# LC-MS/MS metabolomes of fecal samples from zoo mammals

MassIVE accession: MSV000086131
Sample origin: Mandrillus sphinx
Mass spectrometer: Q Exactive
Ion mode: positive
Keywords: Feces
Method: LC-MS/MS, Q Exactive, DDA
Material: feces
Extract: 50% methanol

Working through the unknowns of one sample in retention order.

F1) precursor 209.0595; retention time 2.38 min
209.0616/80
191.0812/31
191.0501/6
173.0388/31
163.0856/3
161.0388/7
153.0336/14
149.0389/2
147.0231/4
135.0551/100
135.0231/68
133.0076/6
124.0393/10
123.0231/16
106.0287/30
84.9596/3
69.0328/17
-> Reads as calcium adduct ion (CaC8H13N2O2+). A better scan would help confirm this.

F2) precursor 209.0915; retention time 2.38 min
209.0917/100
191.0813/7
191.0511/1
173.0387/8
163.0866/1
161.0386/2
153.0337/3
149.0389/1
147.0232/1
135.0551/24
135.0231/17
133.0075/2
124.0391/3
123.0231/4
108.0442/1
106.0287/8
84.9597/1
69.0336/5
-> [M+H]+ of C10H12N2O3; best candidate, uncertain: Picamilon, O=C(O)CCCNC(=O)c1cccnc1. A better scan would help confirm this.
Chance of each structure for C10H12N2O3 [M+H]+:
Picamilon, O=C(O)CCCNC(=O)c1cccnc1, p=0.65
something else, p=0.35
Peak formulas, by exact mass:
209.0917 C10H13N2O3+ (precursor)
191.0813 C10H11N2O2+ (loss of H2O)
135.0551 C7H7N2O+ (loss of C3H6O2)
124.0391 C6H6NO2+ (loss of C4H7NO)
106.0287 C6H4NO+ (loss of C4H9NO2)
69.0336 C4H5O+ (loss of C6H8N2O2)

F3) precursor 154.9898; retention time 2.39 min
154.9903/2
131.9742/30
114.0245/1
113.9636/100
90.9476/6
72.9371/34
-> Reads as inorganic or metal-containing ion.
